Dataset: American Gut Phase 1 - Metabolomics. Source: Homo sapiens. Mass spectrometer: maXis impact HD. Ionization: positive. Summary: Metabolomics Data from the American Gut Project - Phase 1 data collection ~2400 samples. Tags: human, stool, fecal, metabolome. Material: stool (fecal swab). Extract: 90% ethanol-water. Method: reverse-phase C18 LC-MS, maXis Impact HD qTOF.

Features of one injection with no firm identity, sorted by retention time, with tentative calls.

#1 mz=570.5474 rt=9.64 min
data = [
    (83.084, 3),
    (121.098, 2),
    (125.092, 2),
    (194.197, 1),
    (198.232, 1),
    (219.210, 2, "C16H27+"),
    (241.213, 1),
    (254.244, 5),
    (266.280, 4),
    (268.265, 2),
    (268.298, 4),
    (272.260, 2),
    (280.300, 8, "C19H38N+"),
    (281.308, 2),
    (282.285, 1),
    (284.298, 9),
    (285.295, 1),
    (298.311, 22, "C19H40NO+"),
    (299.316, 4),
    (316.320, 2, "C19H42NO2+"),
    (326.302, 1),
    (340.320, 4, "C21H42NO2+"),
    (516.517, 2),
    (534.465, 1),
    (534.523, 13, "C35H68NO2+"),
    (535.535, 3),
    (550.525, 2),
    (552.534, 48, "C35H70NO3+"),
    (553.539, 20),
    (553.861, 1),
    (554.533, 5),
    (567.462, 9),
    (568.411, 1),
    (568.460, 8),
    (568.535, 2),
    (570.547, 100, "precursor")
]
Ion C35H72NO4+, likely [M+H]+ of C35H71NO4; structure open. Likely class: Sphingolipids.

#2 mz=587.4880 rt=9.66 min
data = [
    (85.103, 3),
    (123.118, 3),
    (137.047, 2),
    (165.125, 2),
    (171.140, 2),
    (180.230, 3),
    (185.813, 3),
    (199.168, 9, "C12H23O2+"),
    (200.168, 2),
    (227.201, 75, "C14H27O2+"),
    (228.201, 17),
    (229.209, 2),
    (249.176, 3),
    (255.231, 100, "C16H31O2+"),
    (256.236, 29),
    (257.257, 3),
    (263.248, 2),
    (283.264, 9, "C18H35O2+"),
    (284.264, 6),
    (298.276, 2),
    (311.303, 6),
    (313.300, 2),
    (315.265, 3),
    (350.352, 3),
    (427.505, 2),
    (441.310, 2),
    (476.005, 2),
    (486.416, 2),
    (488.337, 3),
    (557.989, 4),
    (567.385, 2),
    (584.414, 3),
    (584.494, 3),
    (584.723, 4),
    (584.907, 2),
    (585.491, 4)
]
Tentative composition C34H67O7+. A better scan would help confirm this.

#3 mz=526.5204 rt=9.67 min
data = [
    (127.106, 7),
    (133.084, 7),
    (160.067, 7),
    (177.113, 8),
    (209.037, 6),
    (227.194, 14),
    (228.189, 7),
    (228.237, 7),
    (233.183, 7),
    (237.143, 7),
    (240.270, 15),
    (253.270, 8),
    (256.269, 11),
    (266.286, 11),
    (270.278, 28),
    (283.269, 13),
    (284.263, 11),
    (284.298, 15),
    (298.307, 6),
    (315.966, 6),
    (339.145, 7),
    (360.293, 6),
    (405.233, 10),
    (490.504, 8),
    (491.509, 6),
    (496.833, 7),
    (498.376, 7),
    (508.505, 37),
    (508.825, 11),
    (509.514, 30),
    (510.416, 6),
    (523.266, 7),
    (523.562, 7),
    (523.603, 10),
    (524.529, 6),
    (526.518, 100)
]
Tentative composition C33H68NO3+.

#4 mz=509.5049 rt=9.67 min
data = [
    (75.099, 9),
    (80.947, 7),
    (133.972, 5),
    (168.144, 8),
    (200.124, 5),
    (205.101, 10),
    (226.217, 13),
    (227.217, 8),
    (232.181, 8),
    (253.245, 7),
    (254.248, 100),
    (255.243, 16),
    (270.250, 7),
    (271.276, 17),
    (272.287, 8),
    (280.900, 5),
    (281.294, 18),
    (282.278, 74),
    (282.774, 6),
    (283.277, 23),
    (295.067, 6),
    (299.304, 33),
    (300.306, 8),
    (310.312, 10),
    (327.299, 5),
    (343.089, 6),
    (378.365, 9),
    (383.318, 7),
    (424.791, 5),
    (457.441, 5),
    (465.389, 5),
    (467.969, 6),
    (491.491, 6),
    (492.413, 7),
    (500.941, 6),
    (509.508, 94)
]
Tentative formulas, best first: C32H65N2O2+, score 0.77. Top candidate: [M+H]+ of C32H64N2O2. If C32H65N2O2+: peaks explained: 491.491 C32H63N2O+, 327.299 C19H39N2O2+, 310.312 C20H40NO+, 299.304 C18H39N2O+, 282.278 C18H36NO+, 281.294 C18H37N2+, 255.243 C15H31N2O+, 254.248 C16H32NO+, 226.217 C14H28NO+. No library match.

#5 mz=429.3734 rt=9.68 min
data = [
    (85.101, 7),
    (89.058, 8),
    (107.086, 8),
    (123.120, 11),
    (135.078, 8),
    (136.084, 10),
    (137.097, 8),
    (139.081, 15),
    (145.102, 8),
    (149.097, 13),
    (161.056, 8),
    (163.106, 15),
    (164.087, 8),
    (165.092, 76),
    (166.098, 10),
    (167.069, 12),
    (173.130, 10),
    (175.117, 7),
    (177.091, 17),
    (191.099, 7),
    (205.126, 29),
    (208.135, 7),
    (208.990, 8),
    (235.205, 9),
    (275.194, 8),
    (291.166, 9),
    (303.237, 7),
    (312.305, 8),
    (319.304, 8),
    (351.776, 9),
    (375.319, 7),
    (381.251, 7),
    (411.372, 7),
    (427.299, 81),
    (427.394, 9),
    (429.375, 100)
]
Composition C29H49O2+; not identified further.

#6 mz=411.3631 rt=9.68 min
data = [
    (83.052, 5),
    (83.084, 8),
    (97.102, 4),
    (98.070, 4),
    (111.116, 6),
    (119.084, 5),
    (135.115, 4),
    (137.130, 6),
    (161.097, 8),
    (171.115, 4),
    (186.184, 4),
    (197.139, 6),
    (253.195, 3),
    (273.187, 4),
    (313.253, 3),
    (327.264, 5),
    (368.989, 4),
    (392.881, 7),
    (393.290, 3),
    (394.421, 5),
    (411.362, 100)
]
Tentative composition C29H47O+. A better scan would help confirm this.

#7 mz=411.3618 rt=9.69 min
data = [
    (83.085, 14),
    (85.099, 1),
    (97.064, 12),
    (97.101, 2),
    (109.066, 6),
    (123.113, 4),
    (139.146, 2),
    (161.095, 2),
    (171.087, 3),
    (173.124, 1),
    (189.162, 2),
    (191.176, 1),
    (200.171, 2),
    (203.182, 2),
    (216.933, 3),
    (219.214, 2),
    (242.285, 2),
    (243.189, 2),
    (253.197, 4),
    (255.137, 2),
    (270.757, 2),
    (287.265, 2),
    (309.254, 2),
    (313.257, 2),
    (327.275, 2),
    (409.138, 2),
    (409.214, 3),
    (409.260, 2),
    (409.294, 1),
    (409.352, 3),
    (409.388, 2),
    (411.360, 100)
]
Tentative composition C29H47O+.

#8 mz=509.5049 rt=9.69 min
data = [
    (97.031, 3),
    (127.034, 3),
    (140.112, 4),
    (176.961, 4),
    (220.171, 3),
    (223.113, 2),
    (226.219, 8),
    (233.182, 3),
    (243.246, 5),
    (253.268, 5),
    (254.248, 86, "C16H32NO+"),
    (255.250, 9),
    (256.263, 4, "C16H34NO+"),
    (271.200, 3),
    (271.244, 4),
    (271.276, 23),
    (272.278, 3),
    (279.094, 4),
    (281.267, 2),
    (281.298, 8),
    (282.280, 83, "C18H36NO+"),
    (283.282, 13),
    (284.282, 3),
    (299.308, 15),
    (300.242, 4),
    (306.148, 3),
    (308.298, 5),
    (309.975, 3),
    (310.314, 14),
    (318.823, 3),
    (341.921, 5),
    (421.180, 3),
    (446.384, 3),
    (479.193, 3),
    (507.331, 8),
    (509.503, 100, "precursor")
]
Tentative composition C32H65N2O2+. A better scan would help confirm this.
Possible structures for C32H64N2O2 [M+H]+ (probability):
- N-[2-(tetradecanoylamino)ethyl]hexadecanamide, CCCCCCCCCCCCCCCC(=O)NCCNC(=O)CCCCCCCCCCCCC 11%
- N-[4-(tetradecanoylamino)butyl]tetradecanamide, CCCCCCCCCCCCCC(=O)NCCCCNC(=O)CCCCCCCCCCCCC 3%
- none of these 86%

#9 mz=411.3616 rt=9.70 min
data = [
    (81.071, 2),
    (83.050, 2, "C5H7O+"),
    (83.086, 24, "C6H11+"),
    (97.066, 9, "C6H9O+"),
    (97.101, 6, "C7H13+"),
    (101.053, 2),
    (109.063, 2),
    (109.098, 2),
    (135.116, 2, "C10H15+"),
    (137.097, 2),
    (139.146, 2),
    (149.091, 2),
    (175.106, 2),
    (218.198, 2),
    (219.172, 2),
    (219.224, 2),
    (225.163, 2, "C17H21+"),
    (273.226, 2),
    (281.231, 2),
    (305.216, 2),
    (327.280, 2),
    (393.203, 2),
    (409.222, 3),
    (411.363, 100, "precursor")
]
Tentative composition C29H47O+. A better scan would help confirm this.
Possible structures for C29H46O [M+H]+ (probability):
- Stigmasta-4,22-dien-3-one, CCC(C=CC(C)C1CCC2C3CCC4=CC(=O)CCC4(C)C3CCC12C)C(C)C 11%
- CC(C)=C(C)CCC(C)C1CCC2C3C(C)CC4=CC(=O)CCC4(C)C3CCC12C 7%
- C=C(CCC(C)C1CCC2C3CCC4=CC(=O)CCC4(C)C3CCC12C)C(C)(C)C 3%
- CCC(=CCC(C)C)C(C)C1CCC2C3CCC4=CC(=O)CCC4(C)C3CCC12C 3%
- none of these 76%

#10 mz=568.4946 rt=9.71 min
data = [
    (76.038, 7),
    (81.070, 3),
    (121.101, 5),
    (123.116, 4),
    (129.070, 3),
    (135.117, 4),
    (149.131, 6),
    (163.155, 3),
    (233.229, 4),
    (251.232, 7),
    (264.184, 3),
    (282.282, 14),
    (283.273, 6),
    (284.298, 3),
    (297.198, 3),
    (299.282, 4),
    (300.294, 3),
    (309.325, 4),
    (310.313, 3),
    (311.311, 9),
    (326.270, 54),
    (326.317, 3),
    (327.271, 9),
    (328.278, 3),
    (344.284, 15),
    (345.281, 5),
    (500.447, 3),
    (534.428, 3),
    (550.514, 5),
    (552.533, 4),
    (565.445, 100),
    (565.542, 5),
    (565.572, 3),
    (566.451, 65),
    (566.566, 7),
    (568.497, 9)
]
Composition C34H66NO5+; not identified further. A better scan would help confirm this. Much of the strong signal is not assigned to this ion.

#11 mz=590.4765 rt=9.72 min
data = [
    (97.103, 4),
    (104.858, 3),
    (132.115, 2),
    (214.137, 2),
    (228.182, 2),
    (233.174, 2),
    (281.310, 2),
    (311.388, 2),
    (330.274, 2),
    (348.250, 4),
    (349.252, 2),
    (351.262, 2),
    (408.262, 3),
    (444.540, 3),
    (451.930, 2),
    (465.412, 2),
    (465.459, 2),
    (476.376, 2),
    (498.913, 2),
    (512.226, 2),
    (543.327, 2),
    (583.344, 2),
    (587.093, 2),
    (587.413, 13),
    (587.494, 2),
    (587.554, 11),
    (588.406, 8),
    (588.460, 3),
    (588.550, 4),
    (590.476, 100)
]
Tentative composition C34H65NNaO5+. This ion alone may not settle the call.

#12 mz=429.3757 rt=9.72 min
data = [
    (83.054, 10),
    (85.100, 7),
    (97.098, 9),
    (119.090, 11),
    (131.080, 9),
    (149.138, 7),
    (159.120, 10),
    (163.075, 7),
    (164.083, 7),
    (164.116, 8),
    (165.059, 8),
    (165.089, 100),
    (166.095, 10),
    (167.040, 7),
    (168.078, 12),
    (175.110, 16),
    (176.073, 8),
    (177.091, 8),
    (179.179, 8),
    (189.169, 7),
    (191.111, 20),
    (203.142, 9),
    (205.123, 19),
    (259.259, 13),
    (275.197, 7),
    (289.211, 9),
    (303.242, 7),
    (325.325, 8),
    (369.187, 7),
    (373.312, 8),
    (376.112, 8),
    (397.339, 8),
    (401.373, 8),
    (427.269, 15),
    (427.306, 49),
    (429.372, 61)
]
Composition C29H49O2+; not identified further. A better scan would help confirm this. Much of the strong signal is not assigned to this ion.

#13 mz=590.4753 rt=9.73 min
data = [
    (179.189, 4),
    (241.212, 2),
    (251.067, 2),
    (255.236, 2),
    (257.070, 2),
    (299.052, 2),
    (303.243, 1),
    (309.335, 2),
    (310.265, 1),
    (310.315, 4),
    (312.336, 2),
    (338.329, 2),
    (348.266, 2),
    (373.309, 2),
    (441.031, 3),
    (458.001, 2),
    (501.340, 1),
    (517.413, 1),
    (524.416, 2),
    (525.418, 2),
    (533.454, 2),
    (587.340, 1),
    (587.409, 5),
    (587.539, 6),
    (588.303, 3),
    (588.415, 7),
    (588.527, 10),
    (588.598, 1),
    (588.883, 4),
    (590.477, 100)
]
Tentative composition C34H65NNaO5+. This ion alone may not settle the call.

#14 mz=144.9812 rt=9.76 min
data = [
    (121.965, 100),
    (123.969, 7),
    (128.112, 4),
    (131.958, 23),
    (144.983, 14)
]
Tentative composition C2H7ClO3P+. Much of the strong signal is not assigned to this ion.

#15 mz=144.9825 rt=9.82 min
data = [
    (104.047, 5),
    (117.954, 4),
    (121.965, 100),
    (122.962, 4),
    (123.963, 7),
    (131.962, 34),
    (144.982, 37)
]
Reads as inorganic or metal-containing ion.
